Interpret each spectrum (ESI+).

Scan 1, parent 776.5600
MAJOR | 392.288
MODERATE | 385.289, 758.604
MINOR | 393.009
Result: Tentative composition C45H79NO7P+. A better scan would help confirm this. Eluted at 48.5 min.
Peak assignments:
- 392.288: C20H43NO4P+

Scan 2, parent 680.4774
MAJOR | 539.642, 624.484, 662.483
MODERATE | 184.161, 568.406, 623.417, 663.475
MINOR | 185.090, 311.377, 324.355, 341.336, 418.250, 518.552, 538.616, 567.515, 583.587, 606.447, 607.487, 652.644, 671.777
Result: Tentative composition C42H67NO4P+. Another ion of the same compound would help confirm this. Eluted at 49.1 min.

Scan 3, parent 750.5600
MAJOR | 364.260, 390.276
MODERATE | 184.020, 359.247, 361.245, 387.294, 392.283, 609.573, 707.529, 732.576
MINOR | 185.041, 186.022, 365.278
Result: Tentative formulas, best first: C40H81NO9P+ (88% of fragment height). Eluted at 48.4 min.

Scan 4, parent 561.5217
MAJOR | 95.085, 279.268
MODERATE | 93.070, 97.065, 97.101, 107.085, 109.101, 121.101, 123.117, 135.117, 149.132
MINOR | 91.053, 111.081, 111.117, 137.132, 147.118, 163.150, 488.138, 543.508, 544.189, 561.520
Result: C37H69O3+; most likely C37H68O3 as [M+H]+. No structure assigned. Eluted at 48.3 min.
Peak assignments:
- 91.053: C7H7+
- 93.070: C7H9+
- 95.085: C7H11+
- 97.065: C6H9O+
- 97.101: C7H13+
- 107.085: C8H11+
- 109.101: C8H13+
- 111.081: C7H11O+
- 111.117: C8H15+
- 121.101: C9H13+
- 123.117: C9H15+
- 135.117: C10H15+
- 137.132: C10H17+
- 147.118: C11H15+
- 149.132: C11H17+
- 279.268: C19H35O+
- 543.508: C37H67O2+ (H2O lost)
- 561.520: C37H69O3+ (precursor)

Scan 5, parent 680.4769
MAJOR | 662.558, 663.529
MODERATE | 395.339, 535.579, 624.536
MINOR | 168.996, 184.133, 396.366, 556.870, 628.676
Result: Tentative composition C42H67NO4P+. Another ion of the same compound would help confirm this. Much of the strong signal is not assigned to this ion. Eluted at 48.0 min.

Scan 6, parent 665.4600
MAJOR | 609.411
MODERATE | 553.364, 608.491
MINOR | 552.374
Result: Tentatively Tris(2,4-di-tert-butylphenyl)phosphate, CC(C)(C)c1ccc(OP(=O)(Oc2ccc(C(C)(C)C)cc2C(C)(C)C)Oc2ccc(C(C)(C)C)cc2C(C)(C)C)c(C(C)(C)C)c1 (C42H63O4P, [M+H]+). The selected precursor is its M+2 isotope peak. Eluted at 49.1 min.

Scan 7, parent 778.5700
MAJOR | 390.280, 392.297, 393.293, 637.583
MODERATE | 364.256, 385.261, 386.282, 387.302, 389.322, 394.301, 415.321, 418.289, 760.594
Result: A weak lead: PE 40:4, C45H82NO8P, [M+H-H2O]+. A better scan would help confirm this. Eluted at 48.2 min.
Peak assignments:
- 364.256: C18H39NO4P+
- 415.321: C27H43O3+

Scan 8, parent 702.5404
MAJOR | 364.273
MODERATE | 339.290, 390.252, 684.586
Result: Tentative composition C39H77NO7P+. Eluted at 47.8 min.
Peak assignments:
- 339.290: C21H39O3+

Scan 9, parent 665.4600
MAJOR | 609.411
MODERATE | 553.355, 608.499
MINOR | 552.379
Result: Tentatively Tris(2,4-di-tert-butylphenyl)phosphate, CC(C)(C)c1ccc(OP(=O)(Oc2ccc(C(C)(C)C)cc2C(C)(C)C)Oc2ccc(C(C)(C)C)cc2C(C)(C)C)c(C(C)(C)C)c1 (C42H63O4P, [M+H]+). The selected precursor is its M+2 isotope peak. Eluted at 48.0 min.

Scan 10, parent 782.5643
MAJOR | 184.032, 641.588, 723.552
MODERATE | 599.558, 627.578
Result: Likely the lipid PC 36:4 (C44H80NO8P, [M+H]+). Eluted at 48.7 min.
Peak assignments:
- 641.588: C43H77O3+ (CH4NO5P lost)

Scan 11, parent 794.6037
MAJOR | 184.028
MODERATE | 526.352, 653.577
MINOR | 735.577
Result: Tentative composition C46H85NO7P+. Eluted at 47.7 min.

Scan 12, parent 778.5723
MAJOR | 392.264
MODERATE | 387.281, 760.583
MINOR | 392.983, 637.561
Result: Tentative composition C45H81NO7P+. Eluted at 49.2 min.

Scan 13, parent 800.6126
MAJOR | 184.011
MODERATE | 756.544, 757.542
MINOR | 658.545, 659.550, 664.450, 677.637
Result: A weak lead: PE 40:2, C45H86NO8P, [M+H]+. Eluted at 47.8 min.
Peak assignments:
- 756.544: C42H79NO8P+ (C3H8 lost)

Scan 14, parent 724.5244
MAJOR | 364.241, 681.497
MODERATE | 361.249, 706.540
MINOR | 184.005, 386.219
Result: C41H75NO7P+; most likely C41H74NO7P as [M+H]+. No structure assigned. A better scan would help confirm this. Eluted at 48.2 min.

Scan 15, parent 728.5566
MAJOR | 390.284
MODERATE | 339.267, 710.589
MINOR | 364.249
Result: Tentative composition C41H79NO7P+. A better scan would help confirm this. Eluted at 49.0 min.

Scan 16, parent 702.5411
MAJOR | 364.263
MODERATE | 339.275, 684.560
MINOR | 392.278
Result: Tentative composition C39H77NO7P+. A better scan would help confirm this. Eluted at 48.8 min.

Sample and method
Organism or sample type: Homo sapiens
Mass spectrometer: LTQ Orbitrap Velos
Preparation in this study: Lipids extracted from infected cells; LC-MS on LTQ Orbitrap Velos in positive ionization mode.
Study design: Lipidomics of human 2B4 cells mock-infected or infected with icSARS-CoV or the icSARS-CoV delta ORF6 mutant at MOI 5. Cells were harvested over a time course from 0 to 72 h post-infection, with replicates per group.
Sample metadata: material: cells; method: lipidomics, positive ionization, LTQ Orbitrap Velos; dose: MOI 5; time: 60 h post-infection; treatment: mock infection; strain: 2B4
Dataset: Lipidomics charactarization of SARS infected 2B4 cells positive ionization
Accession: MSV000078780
